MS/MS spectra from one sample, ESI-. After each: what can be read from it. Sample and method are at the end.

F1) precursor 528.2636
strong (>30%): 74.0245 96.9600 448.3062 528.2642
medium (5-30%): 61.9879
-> Tentatively CC(CCC(=O)NCC(=O)O)C1CCC2C3C(O)CC4CC(OS(=O)(=O)O)CCC4(C)C3CCC12C or a related isomer (C26H43NO8S, [M-H]-). Class: Steroids and steroid derivatives.
Chance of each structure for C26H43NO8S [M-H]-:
  CC(CCC(=O)NCC(=O)O)C1CCC2C3C(O)CC4CC(OS(=O)(=O)O)CCC4(C)C3CCC12C: 0.28
  glycochenodeoxycholic acid 7-sulfate, CC(CCC(=O)NCC(=O)O)C1CCC2C3C(OS(=O)(=O)O)CC4CC(O)CCC4(C)C3CCC12C: 0.12
  glycodeoxycholic acid 3-sulfate, CC(CCC(=O)NCC(=O)O)C1CCC2C3CCC4CC(OS(=O)(=O)O)CCC4(C)C3CC(O)C12C: 0.05
  not listed: 0.55
Fragment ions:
  m/z 528.2642 C26H42NO8S- (precursor)
  m/z 448.3062 C26H42NO5- loss of SO3
  m/z 96.9600 HO4S-
  m/z 74.0245 C2H4NO2-

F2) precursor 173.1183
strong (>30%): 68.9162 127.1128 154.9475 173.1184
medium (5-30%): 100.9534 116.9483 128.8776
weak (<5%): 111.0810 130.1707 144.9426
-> Composition C9H17O3-; not identified further.

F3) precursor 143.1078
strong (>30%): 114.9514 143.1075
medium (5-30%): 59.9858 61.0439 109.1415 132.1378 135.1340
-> Ion C8H15O2-, likely [M-H]- of C8H16O2; structure open. Some main peaks are unassigned, so the spectrum may be mixed.

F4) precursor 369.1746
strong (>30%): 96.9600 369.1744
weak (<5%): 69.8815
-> [M-H]- of C19H30O5S; probably epiandrosterone sulfate, CC12CCC3C(CCC4CC(OS(=O)(=O)O)CCC43C)C1CCC2=O or a near isomer. Class: Steroids and steroid derivatives.
Chance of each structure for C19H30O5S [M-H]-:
  epiandrosterone sulfate, CC12CCC3C(CCC4CC(OS(=O)(=O)O)CCC43C)C1CCC2=O: 0.49
  CC12CCC(OS(=O)(=O)O)CC1=CCC1C2CCC2(C)C(O)CCC12: 0.05
  not listed: 0.46
Fragment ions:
  m/z 369.1744 C19H29O5S- (precursor)
  m/z 96.9600 HO4S-

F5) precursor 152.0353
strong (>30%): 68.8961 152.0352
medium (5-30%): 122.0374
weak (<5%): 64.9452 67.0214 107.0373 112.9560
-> Ion C7H6NO3-, likely [M-H]- of C7H7NO3; structure open.

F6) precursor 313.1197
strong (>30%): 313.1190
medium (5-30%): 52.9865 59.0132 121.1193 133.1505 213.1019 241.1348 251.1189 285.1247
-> Ion C17H17N2O4-, likely [M-H]- of C17H18N2O4; structure open.
Chance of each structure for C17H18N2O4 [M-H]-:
  C=CC1=C(C)C(=O)NC1=Cc1[nH]c(C=O)c(CCC(=O)O)c1C: 0.30
  C=CC1=C(C)C(=Cc2[nH]c(C=O)c(CCC(=O)O)c2C)NC1=O: 0.22
  not listed: 0.48
Fragment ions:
  m/z 313.1190 C17H17N2O4- (precursor)
  m/z 285.1247 C16H17N2O3- loss of CO
  m/z 251.1189 C16H15N2O- loss of CH2O3
  m/z 241.1348 C15H17N2O- loss of C2O3
  m/z 59.0132 C2H3O2-

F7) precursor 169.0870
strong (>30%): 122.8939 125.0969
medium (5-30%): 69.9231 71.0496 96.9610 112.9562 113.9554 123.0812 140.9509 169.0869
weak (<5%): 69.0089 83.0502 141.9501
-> Mass differences fit CO2 to 125.0969, CH2O2 to 123.0812.

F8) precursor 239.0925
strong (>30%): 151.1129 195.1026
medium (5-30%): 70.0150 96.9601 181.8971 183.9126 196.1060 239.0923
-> Tentative composition C12H15O5-. The call may need more than this one scan.
Chance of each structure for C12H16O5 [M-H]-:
  CMPF, CCCc1oc(CCC(=O)O)c(C(=O)O)c1C: 0.30
  2-carboxyethyl-5-furanpentanoic acid, O=C(O)CCCCc1ccc(CCC(=O)O)o1: 0.03
  not listed: 0.67
Fragment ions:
  m/z 239.0923 C12H15O5- (precursor)
  m/z 195.1026 C11H15O3- loss of CO2
  m/z 151.1129 C10H15O- loss of C2O4

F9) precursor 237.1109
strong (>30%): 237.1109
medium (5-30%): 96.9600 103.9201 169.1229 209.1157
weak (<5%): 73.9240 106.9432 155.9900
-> Mass differences fit CO to 209.1157.

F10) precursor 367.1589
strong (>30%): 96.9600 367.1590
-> Tentatively dehydroepiandrosterone sulfate, CC12CCC3C(CC=C4CC(OS(=O)(=O)O)CCC43C)C1CCC2=O (C19H28O5S, [M-H]-). Class: Steroids and steroid derivatives.
Chance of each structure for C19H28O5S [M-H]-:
  dehydroepiandrosterone sulfate, CC12CCC3C(CC=C4CC(OS(=O)(=O)O)CCC43C)C1CCC2=O: 0.66
  CC1CC2C(CC=C3CC(OS(=O)(=O)O)CCC32C)C2CCC(=O)C12: 0.06
  not listed: 0.28
Fragment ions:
  m/z 367.1590 C19H27O5S- (precursor)
  m/z 96.9600 HO4S-

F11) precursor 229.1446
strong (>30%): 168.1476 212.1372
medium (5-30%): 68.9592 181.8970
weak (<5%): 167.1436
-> Tentative composition C12H21O4-. Some main peaks are unassigned, so the spectrum may be mixed.

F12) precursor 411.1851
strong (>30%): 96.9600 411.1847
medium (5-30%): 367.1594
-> Tentative composition C21H31O6S-. Class: Steroids and steroid derivatives.
Chance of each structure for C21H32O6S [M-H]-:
  17-Hydroxypregnenolone sulfate, CC(=O)C1(O)CCC2C3CC=C4CC(OS(=O)(=O)O)CCC4(C)C3CCC21C: 0.38
  not listed: 0.62
Fragment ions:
  m/z 411.1847 C21H31O6S- (precursor)
  m/z 96.9600 HO4S-

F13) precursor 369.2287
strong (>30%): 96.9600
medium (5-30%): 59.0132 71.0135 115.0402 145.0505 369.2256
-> Not annotated.

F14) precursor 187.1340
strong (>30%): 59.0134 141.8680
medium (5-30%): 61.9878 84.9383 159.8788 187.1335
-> Composition C10H19O3-; not identified further. Some main peaks are unassigned, so the spectrum may be mixed.

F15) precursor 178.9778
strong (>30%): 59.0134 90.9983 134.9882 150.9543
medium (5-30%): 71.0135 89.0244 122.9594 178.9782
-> Mass differences fit CO2 to 134.9882.
